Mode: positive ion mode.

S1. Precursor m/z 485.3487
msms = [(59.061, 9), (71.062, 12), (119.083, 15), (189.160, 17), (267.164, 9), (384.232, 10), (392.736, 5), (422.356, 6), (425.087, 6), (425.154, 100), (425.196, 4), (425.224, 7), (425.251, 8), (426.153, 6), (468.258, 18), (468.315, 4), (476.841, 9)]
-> Ion formula probably C27H49O7+. This ion alone may not settle the call. tR 1.4 min.

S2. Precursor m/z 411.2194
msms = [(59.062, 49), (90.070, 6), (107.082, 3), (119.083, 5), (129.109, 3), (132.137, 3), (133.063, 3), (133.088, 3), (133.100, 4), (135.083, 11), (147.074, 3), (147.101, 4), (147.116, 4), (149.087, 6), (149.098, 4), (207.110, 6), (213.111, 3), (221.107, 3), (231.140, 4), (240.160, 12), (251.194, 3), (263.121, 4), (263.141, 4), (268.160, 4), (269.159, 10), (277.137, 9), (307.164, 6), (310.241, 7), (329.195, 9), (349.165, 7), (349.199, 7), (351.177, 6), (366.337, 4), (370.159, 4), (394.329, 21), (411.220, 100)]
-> Small ions: 147.116 C11H15+, 133.100 C10H13+, 132.137 C7H18NO+. tR 1.5 min.

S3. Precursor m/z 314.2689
msms = [(91.055, 9, "C7H7+"), (119.083, 4), (121.101, 5, "C9H13+"), (149.019, 10), (149.130, 4), (150.026, 4), (183.175, 11, "C12H23O+"), (251.236, 12, "C17H31O+ (CH5NO2 lost)"), (261.216, 4), (261.232, 4), (279.153, 5), (279.232, 45, "C18H31O2+ (H2O + NH3 lost)"), (297.241, 100, "C18H33O3+ (NH3 lost)"), (314.270, 41, "C18H36NO3+ (precursor)")]
-> Likely formula C18H32O3 ([M+NH4]+, ion C18H36NO3+). tR 1.6 min.

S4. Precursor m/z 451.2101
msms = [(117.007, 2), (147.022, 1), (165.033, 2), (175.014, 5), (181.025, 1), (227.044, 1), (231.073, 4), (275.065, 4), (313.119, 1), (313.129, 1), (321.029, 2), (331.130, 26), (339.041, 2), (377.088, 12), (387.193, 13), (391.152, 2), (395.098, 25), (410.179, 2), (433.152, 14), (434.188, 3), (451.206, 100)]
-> Ion formula probably C25H32NaO6+. This ion alone may not settle the call. tR 0.8 min.

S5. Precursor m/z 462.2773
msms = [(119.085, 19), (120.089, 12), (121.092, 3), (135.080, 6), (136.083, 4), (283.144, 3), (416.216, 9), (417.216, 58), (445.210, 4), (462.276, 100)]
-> Mass differences fit C2H7N to 417.216. Small ions: 135.080 C9H11O+, 119.085 C9H11+. tR 0.8 min.

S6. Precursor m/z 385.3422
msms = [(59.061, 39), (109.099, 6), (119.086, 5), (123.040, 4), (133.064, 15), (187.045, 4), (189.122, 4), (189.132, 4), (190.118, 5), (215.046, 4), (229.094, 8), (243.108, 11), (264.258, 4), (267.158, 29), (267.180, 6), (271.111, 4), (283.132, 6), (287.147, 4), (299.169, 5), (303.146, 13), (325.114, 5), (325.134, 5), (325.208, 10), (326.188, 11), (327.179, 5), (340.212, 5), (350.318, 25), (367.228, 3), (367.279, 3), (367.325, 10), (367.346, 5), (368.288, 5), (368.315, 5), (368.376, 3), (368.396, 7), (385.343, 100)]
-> Ion formula probably C22H45N2O3+. tR 1.5 min.

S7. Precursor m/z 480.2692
msms = [(308.296, 14, "C20H38NO+"), (339.253, 100, "C20H35O4+"), (463.222, 10), (480.272, 70, "C22H43NO8P+ (precursor)")]
-> Likely the lipid PE 17:1 (C22H42NO8P, [M+H]+). tR 1.2 min.

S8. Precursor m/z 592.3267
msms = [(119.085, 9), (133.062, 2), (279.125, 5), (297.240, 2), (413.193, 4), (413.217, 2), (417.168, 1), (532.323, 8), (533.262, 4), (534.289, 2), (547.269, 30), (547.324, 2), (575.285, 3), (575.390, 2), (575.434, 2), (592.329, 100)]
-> Mass differences fit C2H7N to 547.269. Small ions: 119.085 C9H11+. tR 1.5 min.

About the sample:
Organism: Mus musculus
Study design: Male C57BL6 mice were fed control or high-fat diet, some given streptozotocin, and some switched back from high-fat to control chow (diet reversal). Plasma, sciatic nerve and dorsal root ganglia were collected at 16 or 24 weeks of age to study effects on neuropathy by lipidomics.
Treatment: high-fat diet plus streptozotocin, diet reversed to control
Strain: C57BL/6
Time: 24 weeks of age
Material: sciatic nerve
Dataset: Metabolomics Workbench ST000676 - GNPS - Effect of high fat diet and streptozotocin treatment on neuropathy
